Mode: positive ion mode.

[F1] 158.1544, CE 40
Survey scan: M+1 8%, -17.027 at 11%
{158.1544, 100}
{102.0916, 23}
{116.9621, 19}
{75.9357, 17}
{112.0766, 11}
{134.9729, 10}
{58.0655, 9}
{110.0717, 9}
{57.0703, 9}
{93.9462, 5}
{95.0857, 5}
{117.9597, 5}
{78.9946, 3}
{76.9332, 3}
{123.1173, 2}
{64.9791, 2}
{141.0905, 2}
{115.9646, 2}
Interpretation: Tentative composition C9H20NO+. Observed at 15.1 min.

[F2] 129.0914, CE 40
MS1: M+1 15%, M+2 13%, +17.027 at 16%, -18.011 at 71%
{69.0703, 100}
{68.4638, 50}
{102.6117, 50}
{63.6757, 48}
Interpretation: Composition C7H13O2+; not identified further. A better scan would help confirm this. Observed at 15.1 min.

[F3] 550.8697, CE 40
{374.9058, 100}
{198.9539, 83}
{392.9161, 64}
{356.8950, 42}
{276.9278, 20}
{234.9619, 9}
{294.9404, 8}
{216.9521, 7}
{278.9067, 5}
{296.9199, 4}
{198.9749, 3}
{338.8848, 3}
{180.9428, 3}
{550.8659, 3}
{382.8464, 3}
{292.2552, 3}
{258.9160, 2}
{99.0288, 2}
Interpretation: Likely inorganic or metal-containing ion. Confidence 0.80. The spectrum may be mixed. Observed at 15.1 min.

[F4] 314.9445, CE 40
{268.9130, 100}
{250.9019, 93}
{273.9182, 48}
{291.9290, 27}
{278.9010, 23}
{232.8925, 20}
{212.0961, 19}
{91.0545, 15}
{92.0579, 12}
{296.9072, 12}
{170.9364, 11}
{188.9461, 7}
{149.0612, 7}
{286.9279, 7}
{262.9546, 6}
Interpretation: Likely inorganic or metal-containing ion. Confidence 0.80. Observed at 15.1 min.

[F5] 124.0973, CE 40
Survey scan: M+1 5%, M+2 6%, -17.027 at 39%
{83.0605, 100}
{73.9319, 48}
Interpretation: Tentative composition C4H14NO3+. Another ion of the same compound would help confirm this. Observed at 15.1 min.

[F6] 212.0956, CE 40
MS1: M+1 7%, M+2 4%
{125.0071, 100}
{90.0917, 94} [C4H12NO+]
{72.0810, 71} [C4H10N+]
{170.0640, 36}
{58.0654, 20} [C3H8N+]
{59.0494, 13} [C3H7O+]
{88.0757, 10} [C4H10NO+]
{123.0107, 7} [C3H7O3S+ loss of C4H11NO]
{141.0002, 4}
{70.0650, 4} [C4H8N+]
{102.0011, 4}
{91.0946, 4}
{86.0965, 3}
{73.0842, 3}
{168.0489, 2}
{101.8685, 2}
Interpretation: Likely formula C7H17NO4S ([M+H]+, ion C7H18NO4S+). Confidence 0.74. Observed at 15.1 min.
Structure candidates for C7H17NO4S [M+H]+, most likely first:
  C[N+](C)(CCO)CCCS(=O)(=O)[O-], p=0.36
  CCN(CCO)CCCS(=O)(=O)O (in silico), p=0.04
  something else, p=0.60

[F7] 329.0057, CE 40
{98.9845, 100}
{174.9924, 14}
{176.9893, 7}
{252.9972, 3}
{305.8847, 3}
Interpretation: Tentative composition C9H19Cl3O4P+. Class: Organic phosphoric acids and derivatives. What was isolated is the M+2 isotope of that ion. Confidence 0.85. Observed at 15.1 min.

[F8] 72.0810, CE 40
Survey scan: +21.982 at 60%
{72.0810, 100} [C4H10N+ precursor]
{55.0546, 9} [C4H7+ loss of NH3]
{57.0576, 3}
{70.0655, 1}
{67.8901, 1}
Interpretation: Likely formula C4H9N ([M+H]+, ion C4H10N+). Confidence 0.88. Observed at 15.1 min.
Structure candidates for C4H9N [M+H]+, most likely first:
  Pyrrolidine, C1CCNC1, p=0.20
  N-methylprop-2-en-1-amine, C=CCNC, p=0.04
  something else, p=0.76

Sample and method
MS platform: Thermo Q Exactive HF-X Orbitrap
Method: positive ion data-dependent MS/MS
Run type: pooled QC
Sample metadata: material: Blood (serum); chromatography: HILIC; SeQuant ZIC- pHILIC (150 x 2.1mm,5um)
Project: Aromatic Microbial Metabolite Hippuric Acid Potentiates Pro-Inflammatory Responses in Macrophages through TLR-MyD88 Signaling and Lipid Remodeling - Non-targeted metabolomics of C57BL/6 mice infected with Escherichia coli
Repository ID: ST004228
